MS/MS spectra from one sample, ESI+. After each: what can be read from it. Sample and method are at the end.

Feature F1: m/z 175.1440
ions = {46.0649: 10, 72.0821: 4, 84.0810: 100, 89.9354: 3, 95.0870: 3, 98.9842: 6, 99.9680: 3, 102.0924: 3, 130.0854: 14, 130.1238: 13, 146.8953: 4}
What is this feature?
Ion formula probably C8H19N2O2+. The call may need more than this one scan. Confidence 0.71. tR 2451 s.
Assigned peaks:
  46.0649 C2H8N+
  84.0810 C5H10N+ (C3H9NO2 lost)
  130.0854 C6H12NO2+ (C2H7N lost)

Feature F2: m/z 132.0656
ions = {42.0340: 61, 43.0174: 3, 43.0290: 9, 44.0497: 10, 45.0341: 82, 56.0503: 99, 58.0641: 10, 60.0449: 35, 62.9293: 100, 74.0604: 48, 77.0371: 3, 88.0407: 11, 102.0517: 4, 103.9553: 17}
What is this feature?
C5H10NO3+; most likely C5H9NO3 as [M+H]+. No structure assigned. Confidence 0.89. tR 2465 s.
Chance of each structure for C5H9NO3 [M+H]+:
  0.06 3-(2-hydroxyethyl)-1,3-oxazolidin-5-one, O=C1CN(CCO)CO1
  0.06 2-(1,3-oxazolidin-3-yl)acetic acid, O=C(O)CN1CCOC1
  0.88 something else
Assigned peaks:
  42.0340 C2H4N+ (C3H6O3 lost)
  44.0497 C2H6N+ (C3H4O3 lost)
  45.0341 C2H5O+ (C3H5NO2 lost)
  56.0503 C3H6N+ (C2H4O3 lost)
  60.0449 C2H6NO+ (C3H4O2 lost)
  74.0604 C3H8NO+ (C2H2O2 lost)

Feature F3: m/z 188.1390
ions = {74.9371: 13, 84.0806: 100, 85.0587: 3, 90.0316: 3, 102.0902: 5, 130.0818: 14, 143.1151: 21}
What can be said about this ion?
[M+H]+ of C8H17N3O2; best candidate, uncertain: NIL, CC(=N)NCCCCC(N)C(=O)O. A better scan would help confirm this. Confidence 0.51. tR 2511 s.
Chance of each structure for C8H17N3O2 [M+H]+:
  0.51 NIL, CC(=N)NCCCCC(N)C(=O)O
  0.49 something else
Assigned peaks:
  84.0806 C5H10N+

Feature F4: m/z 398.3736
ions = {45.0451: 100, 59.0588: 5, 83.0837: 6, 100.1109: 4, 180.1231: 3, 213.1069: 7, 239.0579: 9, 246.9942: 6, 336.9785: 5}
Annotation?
Tentative formulas, best first: C23H48N3O2+ (score 0.09, explains 30%). tR 2579 s.

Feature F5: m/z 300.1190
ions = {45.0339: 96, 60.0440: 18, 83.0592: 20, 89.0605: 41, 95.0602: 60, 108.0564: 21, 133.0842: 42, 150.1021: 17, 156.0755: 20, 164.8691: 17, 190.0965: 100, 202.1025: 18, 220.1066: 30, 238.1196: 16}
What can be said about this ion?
C12H18N3O6+; most likely C12H17N3O6 as [M+H]+. No structure assigned. A better scan would help confirm this. Confidence 0.74. tR 2613 s.
Assigned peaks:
  45.0339 C2H5O+
  60.0440 C2H6NO+
  89.0605 C4H9O2+
  95.0602 C5H7N2+
  108.0564 C5H6N3+
  150.1021 C8H12N3+
  190.0965 C10H12N3O+
  238.1196 C11H16N3O3+ (CH2O3 lost)

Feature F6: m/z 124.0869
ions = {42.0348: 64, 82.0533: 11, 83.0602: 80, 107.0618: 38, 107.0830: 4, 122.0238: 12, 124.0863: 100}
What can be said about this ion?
Composition C6H10N3+; not identified further. A better scan would help confirm this. tR 2656 s.

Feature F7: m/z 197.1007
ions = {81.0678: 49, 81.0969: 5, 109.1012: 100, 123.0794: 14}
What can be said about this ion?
Composition C6H14N4NaO2+; not identified further. Another ion of the same compound would help confirm this. tR 2707 s.

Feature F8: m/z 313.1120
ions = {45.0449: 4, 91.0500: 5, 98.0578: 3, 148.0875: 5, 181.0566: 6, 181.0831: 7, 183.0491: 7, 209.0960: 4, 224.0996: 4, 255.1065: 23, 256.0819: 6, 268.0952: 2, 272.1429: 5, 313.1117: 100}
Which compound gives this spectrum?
Ion formula probably C10H18N4NaO6+. Confidence 0.61. tR 2779 s.
Chance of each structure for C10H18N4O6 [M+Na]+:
  0.24 NC(=O)CN(CCN(CC(N)=O)CC(=O)O)CC(=O)O
  0.05 Ser-Ala-Asn, CC(NC(=O)C(N)CO)C(=O)NC(CC(N)=O)C(=O)O
  0.71 something else
Assigned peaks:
  91.0500 C2H7N2O2+
  98.0578 C3H9NNaO+
  148.0875 C8H10N3+
  181.0831 C8H14NaO3+
  183.0491 C4H8N4NaO3+
  224.0996 C8H15N3NaO3+ (C2H3NO3 lost)
  255.1065 C8H16N4NaO4+ (C2H2O2 lost)
  313.1117 C10H18N4NaO6+ (precursor)

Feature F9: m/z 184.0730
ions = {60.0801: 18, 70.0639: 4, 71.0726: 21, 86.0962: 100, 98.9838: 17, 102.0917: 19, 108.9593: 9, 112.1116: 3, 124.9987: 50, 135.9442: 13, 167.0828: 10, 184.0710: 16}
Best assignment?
Composition C5H15NO4P+; not identified further. Confidence 1.00. tR 2841 s.
Chance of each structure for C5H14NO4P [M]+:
  0.47 Phosphocholine, C[N+](C)(C)CCOP(=O)([O-])O
  0.53 something else
Assigned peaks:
  60.0801 C3H10N+
  86.0962 C5H12N+ (H3PO4 lost)
  98.9838 H4O4P+ (C5H11N lost)
  102.0917 C5H12NO+ (H3O3P lost)
  184.0710 C5H15NO4P+ (precursor)

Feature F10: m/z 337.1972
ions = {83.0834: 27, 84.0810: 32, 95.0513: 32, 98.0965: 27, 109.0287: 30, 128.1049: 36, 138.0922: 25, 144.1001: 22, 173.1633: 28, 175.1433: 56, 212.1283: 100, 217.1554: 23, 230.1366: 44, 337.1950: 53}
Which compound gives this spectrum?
Neutral losses: C6H10O5 to 175.1433. Low-mass fragments fit 109.0287 C6H5O2+, 98.0965 C6H12N+, 84.0810 C5H10N+. tR 2849 s.

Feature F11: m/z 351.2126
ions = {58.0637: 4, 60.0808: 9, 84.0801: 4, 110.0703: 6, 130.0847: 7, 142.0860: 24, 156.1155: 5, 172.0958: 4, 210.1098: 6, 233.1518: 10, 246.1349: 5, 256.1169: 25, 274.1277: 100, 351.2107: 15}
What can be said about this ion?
Tentative formulas, best first: C15H31N2O7+ (score 0.23, explains 63%). Low-mass fragments fit 110.0703 C5H8N3+, 60.0808 C3H10N+. tR 2877 s.

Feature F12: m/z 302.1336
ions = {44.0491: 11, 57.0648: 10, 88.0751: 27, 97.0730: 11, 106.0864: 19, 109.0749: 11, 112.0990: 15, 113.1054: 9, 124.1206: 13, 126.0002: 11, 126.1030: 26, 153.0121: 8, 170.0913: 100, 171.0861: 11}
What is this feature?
Ion formula probably C12H20N3O6+. A better scan would help confirm this. Confidence 0.69. tR 2883 s.
Chance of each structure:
  0.09 C[n+]1cc(CC(N)C(=O)O)n(C2OC(CO)C(O)C2O)c1 as [M]+
  0.07 Cn1cncc1CC(NC1OC(CO)C(O)C1O)C(=O)O as [M+H]+ (in silico)
  0.84 something else
Assigned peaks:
  44.0491 C2H6N+
  88.0751 C4H10NO+
  106.0864 C4H12NO2+
  126.1030 C6H12N3+
  170.0913 C7H12N3O2+

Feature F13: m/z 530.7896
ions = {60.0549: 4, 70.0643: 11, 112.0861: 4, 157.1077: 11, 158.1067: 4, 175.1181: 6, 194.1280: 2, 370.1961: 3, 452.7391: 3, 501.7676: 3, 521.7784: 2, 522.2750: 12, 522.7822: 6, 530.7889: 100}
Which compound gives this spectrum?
Low-mass fragments fit 157.1077 C6H13N4O+, 112.0861 C5H10N3+, 70.0643 C4H8N+. tR 2896 s.

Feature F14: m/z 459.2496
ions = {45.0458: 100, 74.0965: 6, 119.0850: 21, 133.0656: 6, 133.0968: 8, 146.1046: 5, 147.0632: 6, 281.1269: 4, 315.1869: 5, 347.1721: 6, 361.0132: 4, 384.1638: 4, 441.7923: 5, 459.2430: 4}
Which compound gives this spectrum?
Low-mass fragments fit 133.0968 C5H13N2O2+, 119.0850 C9H11+, 74.0965 C4H12N+. tR 2906 s.

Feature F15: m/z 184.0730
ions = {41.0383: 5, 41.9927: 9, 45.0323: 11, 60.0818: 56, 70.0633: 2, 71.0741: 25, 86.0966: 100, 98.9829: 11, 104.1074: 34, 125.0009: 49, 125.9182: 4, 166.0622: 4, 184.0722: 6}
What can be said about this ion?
Composition C5H15NO4P+; not identified further. A better scan would help confirm this. tR 2907 s.

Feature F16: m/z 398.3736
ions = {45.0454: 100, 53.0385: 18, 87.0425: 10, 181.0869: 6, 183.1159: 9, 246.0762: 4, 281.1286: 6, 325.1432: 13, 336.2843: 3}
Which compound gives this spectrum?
Tentative formulas, best first: C23H48N3O2+ (score 0.42, explains 56%). Low-mass fragments fit 53.0385 C4H5+. tR 2941 s.

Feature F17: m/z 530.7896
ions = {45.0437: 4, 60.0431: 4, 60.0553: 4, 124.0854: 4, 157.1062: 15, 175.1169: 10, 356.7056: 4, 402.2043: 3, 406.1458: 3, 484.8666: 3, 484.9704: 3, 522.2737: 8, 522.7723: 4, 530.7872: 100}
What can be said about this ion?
Unassigned. tR 3043 s.

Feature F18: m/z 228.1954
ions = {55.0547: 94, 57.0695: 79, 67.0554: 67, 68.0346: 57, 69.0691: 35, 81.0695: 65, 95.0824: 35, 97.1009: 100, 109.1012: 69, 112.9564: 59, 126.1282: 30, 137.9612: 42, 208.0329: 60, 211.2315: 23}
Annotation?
Ion formula probably C13H26NO2+. Confidence 0.89. tR 3043 s.
Assigned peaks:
  55.0547 C4H7+
  57.0695 C4H9+
  69.0691 C5H9+
  81.0695 C6H9+
  97.1009 C7H13+
  109.1012 C8H13+
  126.1282 C8H16N+

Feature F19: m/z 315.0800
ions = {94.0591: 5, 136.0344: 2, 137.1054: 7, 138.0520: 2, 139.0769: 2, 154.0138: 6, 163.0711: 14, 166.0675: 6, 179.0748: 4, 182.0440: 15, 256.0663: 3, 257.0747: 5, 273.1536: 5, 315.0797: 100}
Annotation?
[M+Na]+ of C10H16N2O8, probably EDTA, O=C(O)CN(CCN(CC(=O)O)CC(=O)O)CC(=O)O. Likely class: Carboxylic acids and derivatives. Confidence 0.71. tR 3164 s.
Chance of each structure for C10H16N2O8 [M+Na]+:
  0.71 EDTA, O=C(O)CN(CCN(CC(=O)O)CC(=O)O)CC(=O)O
  0.03 C=COON(CCN(CC(=O)O)CC(=O)O)OOC=C
  0.26 something else
Assigned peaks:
  137.1054 C6H14N2Na+
  138.0520 C5H9NNaO2+
  154.0138 C6H4NO4+
  163.0711 C5H11N2O4+
  182.0440 C8H8NO4+
  257.0747 C8H14N2NaO6+ (C2H2O2 lost)
  315.0797 C10H16N2NaO8+ (precursor)

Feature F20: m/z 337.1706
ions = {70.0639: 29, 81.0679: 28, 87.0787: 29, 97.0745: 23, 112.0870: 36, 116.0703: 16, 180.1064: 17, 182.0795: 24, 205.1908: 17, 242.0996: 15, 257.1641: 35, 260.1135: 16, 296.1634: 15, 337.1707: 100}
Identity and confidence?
Low-mass fragments fit 116.0703 C5H10NO2+. tR 3181 s.

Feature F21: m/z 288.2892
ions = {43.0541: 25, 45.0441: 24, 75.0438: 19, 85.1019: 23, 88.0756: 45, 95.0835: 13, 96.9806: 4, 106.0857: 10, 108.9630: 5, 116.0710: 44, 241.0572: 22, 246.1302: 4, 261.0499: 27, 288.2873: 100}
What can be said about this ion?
Low-mass fragments fit 106.0857 C4H12NO2+, 88.0756 C4H10NO+, 85.1019 C6H13+, 75.0438 C3H7O2+, 43.0541 C3H7+. tR 3238 s.

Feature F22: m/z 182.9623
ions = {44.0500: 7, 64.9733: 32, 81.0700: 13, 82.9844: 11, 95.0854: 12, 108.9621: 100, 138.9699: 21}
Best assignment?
Reads as inorganic or metal-containing ion. Confidence 0.80. tR 3244 s.

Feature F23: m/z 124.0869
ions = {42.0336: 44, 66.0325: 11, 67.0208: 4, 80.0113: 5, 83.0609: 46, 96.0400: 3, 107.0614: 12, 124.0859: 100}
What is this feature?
Composition C6H10N3+; not identified further. A better scan would help confirm this. Confidence 0.96. tR 3252 s.
Assigned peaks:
  42.0336 C2H4N+ (C4H6N2 lost)
  83.0609 C4H7N2+ (C2H3N lost)
  124.0859 C6H10N3+ (precursor)

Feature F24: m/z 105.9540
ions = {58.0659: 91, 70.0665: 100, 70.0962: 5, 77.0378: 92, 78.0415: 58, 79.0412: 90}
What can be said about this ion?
No confident match or formula. tR 3272 s.

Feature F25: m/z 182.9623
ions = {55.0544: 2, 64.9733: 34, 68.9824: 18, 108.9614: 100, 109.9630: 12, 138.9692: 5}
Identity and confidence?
Reads as inorganic or metal-containing ion. Confidence 0.80. tR 3311 s.

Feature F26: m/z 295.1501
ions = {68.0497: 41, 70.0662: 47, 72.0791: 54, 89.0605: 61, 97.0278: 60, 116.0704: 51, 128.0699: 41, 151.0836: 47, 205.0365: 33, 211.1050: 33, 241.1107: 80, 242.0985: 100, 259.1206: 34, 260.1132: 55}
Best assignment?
Ion formula probably C11H23N2O7+. A better scan would help confirm this. Confidence 0.62. tR 3372 s.
Chance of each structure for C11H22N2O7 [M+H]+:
  0.10 NCCCC(NCC(=O)C(O)C(O)C(O)CO)C(=O)O
  0.04 NC(CCCNCC(=O)C(O)C(O)C(O)CO)C(=O)O (in silico)
  0.86 something else
Assigned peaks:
  68.0497 C4H6N+
  89.0605 C4H9O2+
  97.0278 C5H5O2+
  116.0704 C5H10NO2+
  128.0699 C6H10NO2+
  260.1132 C11H18NO6+ (H2O + NH3 lost)

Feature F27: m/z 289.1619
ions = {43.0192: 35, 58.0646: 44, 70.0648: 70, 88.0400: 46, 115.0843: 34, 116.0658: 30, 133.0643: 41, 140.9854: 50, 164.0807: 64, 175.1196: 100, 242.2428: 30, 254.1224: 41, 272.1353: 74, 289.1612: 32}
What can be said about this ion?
Ion formula probably C10H21N6O4+. Confidence 0.61. tR 3397 s.
Chance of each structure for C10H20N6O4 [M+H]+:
  0.11 Arg-Gly-Gly, NC(N)=NCCCC(N)C(=O)NCC(=O)NCC(=O)O
  0.10 Gly-Gly-Arg, NCC(=O)NCC(=O)NC(CCCN=C(N)N)C(=O)O
  0.04 CC(NC(N)=O)C(=O)NC(CCCNC(=N)N)C(=O)O (in silico)
  0.75 something else
Assigned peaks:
  58.0646 C3H8N+
  70.0648 C4H8N+
  88.0400 C3H6NO2+
  164.0807 C8H10N3O+
  175.1196 C6H15N4O2+
  272.1353 C10H18N5O4+ (NH3 lost)
  289.1612 C10H21N6O4+ (precursor)

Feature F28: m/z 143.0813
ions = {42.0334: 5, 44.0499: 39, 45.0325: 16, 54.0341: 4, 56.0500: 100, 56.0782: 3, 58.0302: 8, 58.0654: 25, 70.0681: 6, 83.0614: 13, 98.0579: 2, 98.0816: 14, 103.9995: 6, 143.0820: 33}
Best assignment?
C6H11N2O2+; most likely C6H10N2O2 as [M+H]+. No structure assigned. Confidence 0.74. tR 3564 s.
Assigned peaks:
  42.0334 C2H4N+
  44.0499 C2H6N+ (C4H5NO2 lost)
  45.0325 C2H5O+ (C4H6N2O lost)
  56.0500 C3H6N+ (C3H5NO2 lost)
  58.0654 C3H8N+ (C3H3NO2 lost)
  143.0820 C6H11N2O2+ (precursor)

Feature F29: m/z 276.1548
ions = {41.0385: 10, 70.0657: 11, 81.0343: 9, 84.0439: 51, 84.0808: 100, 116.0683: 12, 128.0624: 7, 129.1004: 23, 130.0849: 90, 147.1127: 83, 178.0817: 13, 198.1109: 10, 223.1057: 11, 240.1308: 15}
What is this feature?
Likely NC(CCCCNC(=O)CCC(N)C(=O)O)C(=O)O or a close isomer (C11H21N3O5, [M+H]+). Likely class: Carboxylic acids and derivatives. Confidence 0.88. tR 3608 s.
Chance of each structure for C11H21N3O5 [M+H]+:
  0.34 NC(CCCCNC(=O)CCC(N)C(=O)O)C(=O)O
  0.20 gamma-Glutamyllysine, NCCCCC(NC(=O)CCC(N)C(=O)O)C(=O)O
  0.46 something else
Assigned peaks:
  41.0385 C3H5+
  70.0657 C4H8N+
  81.0343 C5H5O+
  84.0439 C4H6NO+
  84.0808 C5H10N+
  147.1127 C6H15N2O2+
  178.0817 C5H12N3O4+ (C6H10O lost)

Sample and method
Organism or sample type: Homo sapiens
Instrument: 6545 Q-TOF LC/MS
This injection: dose: 15 uL injection
Project: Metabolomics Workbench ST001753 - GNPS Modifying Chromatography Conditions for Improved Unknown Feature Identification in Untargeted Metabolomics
